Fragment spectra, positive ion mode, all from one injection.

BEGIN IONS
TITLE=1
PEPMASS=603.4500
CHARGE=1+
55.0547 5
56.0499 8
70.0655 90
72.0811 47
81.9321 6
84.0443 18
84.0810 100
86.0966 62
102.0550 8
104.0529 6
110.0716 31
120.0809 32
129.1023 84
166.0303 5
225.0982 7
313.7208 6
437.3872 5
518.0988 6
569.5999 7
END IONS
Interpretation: Low-mass fragments fit 129.1023 C6H13N2O+, 120.0809 C8H10N+, 110.0716 C5H8N3+, 102.0550 C4H8NO2+, 86.0966 C5H12N+, 84.0810 C5H10N+, 84.0443 C4H6NO+, 72.0811 C4H10N+, 70.0655 C4H8N+, 56.0499 C3H6N+, 55.0547 C4H7+. RT = 208 s

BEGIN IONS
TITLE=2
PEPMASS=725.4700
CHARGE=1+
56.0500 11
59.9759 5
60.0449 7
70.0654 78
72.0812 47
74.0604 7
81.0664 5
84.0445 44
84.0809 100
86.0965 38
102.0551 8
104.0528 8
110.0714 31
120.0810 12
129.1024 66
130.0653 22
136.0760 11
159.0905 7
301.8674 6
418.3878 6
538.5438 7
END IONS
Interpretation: Formula candidates: C37H65N4O10+, score 0.12. Low-mass fragments fit 136.0760 C8H10NO+, 130.0653 C9H8N+, 129.1024 C6H13N2O+, 120.0810 C8H10N+, 110.0714 C5H8N3+, 102.0551 C4H8NO2+, 86.0965 C5H12N+, 84.0809 C5H10N+, 84.0445 C4H6NO+, 74.0604 C3H8NO+, 72.0812 C4H10N+, 70.0654 C4H8N+, 60.0449 C2H6NO+, 56.0500 C3H6N+. RT = 209 s

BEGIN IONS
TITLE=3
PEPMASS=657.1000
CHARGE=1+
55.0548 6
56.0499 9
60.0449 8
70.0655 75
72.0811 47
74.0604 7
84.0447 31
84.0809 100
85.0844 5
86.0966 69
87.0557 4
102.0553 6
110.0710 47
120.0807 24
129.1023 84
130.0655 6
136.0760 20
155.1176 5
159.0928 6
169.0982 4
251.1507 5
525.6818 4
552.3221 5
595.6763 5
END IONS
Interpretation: Low-mass fragments fit 136.0760 C8H10NO+, 130.0655 C9H8N+, 129.1023 C6H13N2O+, 120.0807 C8H10N+, 110.0710 C5H8N3+, 102.0553 C4H8NO2+, 86.0966 C5H12N+, 84.0809 C5H10N+, 84.0447 C4H6NO+, 74.0604 C3H8NO+, 72.0811 C4H10N+, 70.0655 C4H8N+, 60.0449 C2H6NO+, 56.0499 C3H6N+, 55.0548 C4H7+. RT = 214 s

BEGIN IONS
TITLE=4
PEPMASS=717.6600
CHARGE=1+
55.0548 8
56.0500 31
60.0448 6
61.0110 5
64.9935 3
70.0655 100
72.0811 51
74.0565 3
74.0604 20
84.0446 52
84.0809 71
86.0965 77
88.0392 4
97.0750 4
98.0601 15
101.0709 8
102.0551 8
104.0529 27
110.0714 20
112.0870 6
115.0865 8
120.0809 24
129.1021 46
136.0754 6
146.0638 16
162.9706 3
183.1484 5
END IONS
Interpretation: Low-mass fragments fit 136.0754 C8H10NO+, 129.1021 C6H13N2O+, 120.0809 C8H10N+, 115.0865 C5H11N2O+, 112.0870 C5H10N3+, 110.0714 C5H8N3+, 102.0551 C4H8NO2+, 101.0709 C4H9N2O+, 98.0601 C5H8NO+, 86.0965 C5H12N+, 84.0809 C5H10N+, 84.0446 C4H6NO+, 74.0604 C3H8NO+, 72.0811 C4H10N+, 70.0655 C4H8N+, 60.0448 C2H6NO+, 56.0500 C3H6N+, 55.0548 C4H7+. RT = 220 s

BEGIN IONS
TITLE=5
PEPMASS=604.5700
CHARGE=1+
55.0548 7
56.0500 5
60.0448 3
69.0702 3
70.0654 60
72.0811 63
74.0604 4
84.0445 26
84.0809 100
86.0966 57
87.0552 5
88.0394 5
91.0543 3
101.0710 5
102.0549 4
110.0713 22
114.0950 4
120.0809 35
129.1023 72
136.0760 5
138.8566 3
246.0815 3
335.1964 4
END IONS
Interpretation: Low-mass fragments fit 129.1023 C6H13N2O+, 120.0809 C8H10N+, 110.0713 C5H8N3+, 101.0710 C4H9N2O+, 88.0394 C3H6NO2+, 86.0966 C5H12N+, 84.0809 C5H10N+, 84.0445 C4H6NO+, 72.0811 C4H10N+, 70.0654 C4H8N+, 55.0548 C4H7+. RT = 222 s

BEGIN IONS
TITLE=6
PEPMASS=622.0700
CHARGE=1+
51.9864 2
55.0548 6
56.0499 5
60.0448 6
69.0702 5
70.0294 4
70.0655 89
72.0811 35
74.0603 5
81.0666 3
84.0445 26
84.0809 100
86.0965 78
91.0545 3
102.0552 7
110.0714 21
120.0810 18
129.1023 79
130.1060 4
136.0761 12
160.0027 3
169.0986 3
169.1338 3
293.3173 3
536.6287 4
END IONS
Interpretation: Low-mass fragments fit 136.0761 C8H10NO+, 129.1023 C6H13N2O+, 120.0810 C8H10N+, 110.0714 C5H8N3+, 102.0552 C4H8NO2+, 86.0965 C5H12N+, 84.0809 C5H10N+, 84.0445 C4H6NO+, 72.0811 C4H10N+, 70.0655 C4H8N+, 69.0702 C5H9+, 60.0448 C2H6NO+, 56.0499 C3H6N+, 55.0548 C4H7+. RT = 227 s

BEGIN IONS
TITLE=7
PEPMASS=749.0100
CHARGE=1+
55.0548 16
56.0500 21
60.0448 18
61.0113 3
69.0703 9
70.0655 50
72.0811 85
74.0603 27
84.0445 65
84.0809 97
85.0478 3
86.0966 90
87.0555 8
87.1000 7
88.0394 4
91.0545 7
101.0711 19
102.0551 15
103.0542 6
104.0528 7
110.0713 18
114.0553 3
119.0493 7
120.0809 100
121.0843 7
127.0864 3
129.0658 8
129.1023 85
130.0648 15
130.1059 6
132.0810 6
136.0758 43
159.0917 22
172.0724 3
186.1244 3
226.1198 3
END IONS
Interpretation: Low-mass fragments fit 159.0917 C10H11N2+, 136.0758 C8H10NO+, 132.0810 C9H10N+, 130.0648 C9H8N+, 129.1023 C6H13N2O+, 129.0658 C5H9N2O2+, 120.0809 C8H10N+, 110.0713 C5H8N3+, 103.0542 C8H7+, 102.0551 C4H8NO2+, 101.0711 C4H9N2O+, 91.0545 C7H7+, 87.0555 C3H7N2O+, 86.0966 C5H12N+, 84.0809 C5H10N+, 84.0445 C4H6NO+, 74.0603 C3H8NO+, 72.0811 C4H10N+, 70.0655 C4H8N+, 69.0703 C5H9+, 60.0448 C2H6NO+, 56.0500 C3H6N+, 55.0548 C4H7+. RT = 232 s

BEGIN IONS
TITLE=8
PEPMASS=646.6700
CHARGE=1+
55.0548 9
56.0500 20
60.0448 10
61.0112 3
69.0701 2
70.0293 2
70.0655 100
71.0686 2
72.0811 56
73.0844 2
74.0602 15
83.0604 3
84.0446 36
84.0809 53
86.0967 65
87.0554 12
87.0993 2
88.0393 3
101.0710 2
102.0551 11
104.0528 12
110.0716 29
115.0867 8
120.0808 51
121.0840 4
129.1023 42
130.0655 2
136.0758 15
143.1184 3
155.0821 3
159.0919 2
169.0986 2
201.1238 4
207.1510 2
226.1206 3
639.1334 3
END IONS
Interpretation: Low-mass fragments fit 136.0758 C8H10NO+, 129.1023 C6H13N2O+, 120.0808 C8H10N+, 115.0867 C5H11N2O+, 110.0716 C5H8N3+, 102.0551 C4H8NO2+, 87.0554 C3H7N2O+, 86.0967 C5H12N+, 84.0809 C5H10N+, 84.0446 C4H6NO+, 74.0602 C3H8NO+, 72.0811 C4H10N+, 70.0655 C4H8N+, 60.0448 C2H6NO+, 56.0500 C3H6N+, 55.0548 C4H7+. RT = 247 s

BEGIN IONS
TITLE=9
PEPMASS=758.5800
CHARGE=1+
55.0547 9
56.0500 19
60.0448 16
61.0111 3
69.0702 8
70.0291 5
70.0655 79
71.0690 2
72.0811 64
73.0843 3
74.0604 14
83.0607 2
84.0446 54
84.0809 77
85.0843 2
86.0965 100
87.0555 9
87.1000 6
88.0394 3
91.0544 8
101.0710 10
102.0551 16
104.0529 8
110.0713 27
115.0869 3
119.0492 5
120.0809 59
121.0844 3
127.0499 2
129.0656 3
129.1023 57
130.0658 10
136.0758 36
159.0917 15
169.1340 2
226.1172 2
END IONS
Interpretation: Low-mass fragments fit 159.0917 C10H11N2+, 136.0758 C8H10NO+, 129.1023 C6H13N2O+, 120.0809 C8H10N+, 110.0713 C5H8N3+, 102.0551 C4H8NO2+, 101.0710 C4H9N2O+, 91.0544 C7H7+, 87.0555 C3H7N2O+, 86.0965 C5H12N+, 84.0809 C5H10N+, 84.0446 C4H6NO+, 74.0604 C3H8NO+, 72.0811 C4H10N+, 70.0655 C4H8N+, 69.0702 C5H9+, 60.0448 C2H6NO+, 56.0500 C3H6N+, 55.0547 C4H7+. RT = 266 s

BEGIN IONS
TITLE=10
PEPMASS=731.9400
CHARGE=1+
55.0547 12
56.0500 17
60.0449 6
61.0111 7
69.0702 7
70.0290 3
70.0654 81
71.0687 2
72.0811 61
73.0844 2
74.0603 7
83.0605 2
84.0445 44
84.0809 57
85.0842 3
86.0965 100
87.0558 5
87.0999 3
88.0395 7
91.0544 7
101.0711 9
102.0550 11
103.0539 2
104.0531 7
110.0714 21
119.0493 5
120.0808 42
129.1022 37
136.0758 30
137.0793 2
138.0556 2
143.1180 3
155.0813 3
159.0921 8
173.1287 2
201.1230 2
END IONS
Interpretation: Low-mass fragments fit 159.0921 C10H11N2+, 136.0758 C8H10NO+, 129.1022 C6H13N2O+, 120.0808 C8H10N+, 110.0714 C5H8N3+, 102.0550 C4H8NO2+, 101.0711 C4H9N2O+, 91.0544 C7H7+, 88.0395 C3H6NO2+, 87.0558 C3H7N2O+, 86.0965 C5H12N+, 84.0809 C5H10N+, 84.0445 C4H6NO+, 74.0603 C3H8NO+, 72.0811 C4H10N+, 70.0654 C4H8N+, 69.0702 C5H9+, 60.0449 C2H6NO+, 56.0500 C3H6N+, 55.0547 C4H7+. RT = 282 s

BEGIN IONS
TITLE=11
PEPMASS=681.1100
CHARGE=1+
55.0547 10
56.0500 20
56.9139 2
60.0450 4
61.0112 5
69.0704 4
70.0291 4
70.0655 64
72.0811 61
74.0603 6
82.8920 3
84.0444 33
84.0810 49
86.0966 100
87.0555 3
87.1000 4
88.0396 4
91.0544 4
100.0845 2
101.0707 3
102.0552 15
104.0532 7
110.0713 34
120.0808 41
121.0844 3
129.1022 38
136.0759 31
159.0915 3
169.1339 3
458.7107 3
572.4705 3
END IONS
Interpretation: Low-mass fragments fit 136.0759 C8H10NO+, 129.1022 C6H13N2O+, 120.0808 C8H10N+, 110.0713 C5H8N3+, 102.0552 C4H8NO2+, 86.0966 C5H12N+, 84.0810 C5H10N+, 84.0444 C4H6NO+, 74.0603 C3H8NO+, 72.0811 C4H10N+, 70.0655 C4H8N+, 56.0500 C3H6N+, 55.0547 C4H7+. RT = 296 s

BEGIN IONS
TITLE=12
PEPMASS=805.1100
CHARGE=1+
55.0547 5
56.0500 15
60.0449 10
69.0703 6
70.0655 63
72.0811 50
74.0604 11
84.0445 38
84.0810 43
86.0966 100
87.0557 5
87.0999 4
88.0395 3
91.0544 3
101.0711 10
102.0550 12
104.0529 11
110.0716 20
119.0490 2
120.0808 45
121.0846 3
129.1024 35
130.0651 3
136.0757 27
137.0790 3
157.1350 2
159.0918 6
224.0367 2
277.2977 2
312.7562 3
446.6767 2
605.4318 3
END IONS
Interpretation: Low-mass fragments fit 159.0918 C10H11N2+, 136.0757 C8H10NO+, 129.1024 C6H13N2O+, 120.0808 C8H10N+, 110.0716 C5H8N3+, 102.0550 C4H8NO2+, 101.0711 C4H9N2O+, 86.0966 C5H12N+, 84.0810 C5H10N+, 84.0445 C4H6NO+, 74.0604 C3H8NO+, 72.0811 C4H10N+, 70.0655 C4H8N+, 69.0703 C5H9+, 60.0449 C2H6NO+, 56.0500 C3H6N+, 55.0547 C4H7+. RT = 335 s

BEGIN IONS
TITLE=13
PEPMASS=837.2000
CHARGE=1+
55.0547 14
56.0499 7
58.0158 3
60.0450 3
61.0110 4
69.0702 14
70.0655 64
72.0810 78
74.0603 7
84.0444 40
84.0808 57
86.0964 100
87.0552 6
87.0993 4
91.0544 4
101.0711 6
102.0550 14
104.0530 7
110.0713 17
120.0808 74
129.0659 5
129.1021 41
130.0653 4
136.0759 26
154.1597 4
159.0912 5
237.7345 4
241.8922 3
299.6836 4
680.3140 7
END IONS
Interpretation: Low-mass fragments fit 136.0759 C8H10NO+, 129.1021 C6H13N2O+, 120.0808 C8H10N+, 110.0713 C5H8N3+, 102.0550 C4H8NO2+, 101.0711 C4H9N2O+, 87.0552 C3H7N2O+, 86.0964 C5H12N+, 84.0808 C5H10N+, 84.0444 C4H6NO+, 74.0603 C3H8NO+, 72.0810 C4H10N+, 70.0655 C4H8N+, 69.0702 C5H9+, 56.0499 C3H6N+, 55.0547 C4H7+. RT = 351 s

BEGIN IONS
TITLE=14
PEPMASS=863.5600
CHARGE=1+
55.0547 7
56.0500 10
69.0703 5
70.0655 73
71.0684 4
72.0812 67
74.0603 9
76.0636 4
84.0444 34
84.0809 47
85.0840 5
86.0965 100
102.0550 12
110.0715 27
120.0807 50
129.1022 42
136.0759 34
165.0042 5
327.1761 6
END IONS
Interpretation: Low-mass fragments fit 136.0759 C8H10NO+, 129.1022 C6H13N2O+, 120.0807 C8H10N+, 110.0715 C5H8N3+, 102.0550 C4H8NO2+, 86.0965 C5H12N+, 84.0809 C5H10N+, 84.0444 C4H6NO+, 74.0603 C3H8NO+, 72.0812 C4H10N+, 70.0655 C4H8N+, 69.0703 C5H9+, 56.0500 C3H6N+, 55.0547 C4H7+. RT = 360 s

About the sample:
Sample origin: Mus musculus
Mass spectrometer: Q Exactive
Study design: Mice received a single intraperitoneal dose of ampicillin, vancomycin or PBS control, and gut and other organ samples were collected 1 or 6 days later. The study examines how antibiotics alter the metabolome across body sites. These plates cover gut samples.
Run details: material: ileum; method: reverse phase C18, positive ESI, Q Exactive; extract: methanol-water (1:1)
Project: ABX 3D Mouse Plates 1-16
MassIVE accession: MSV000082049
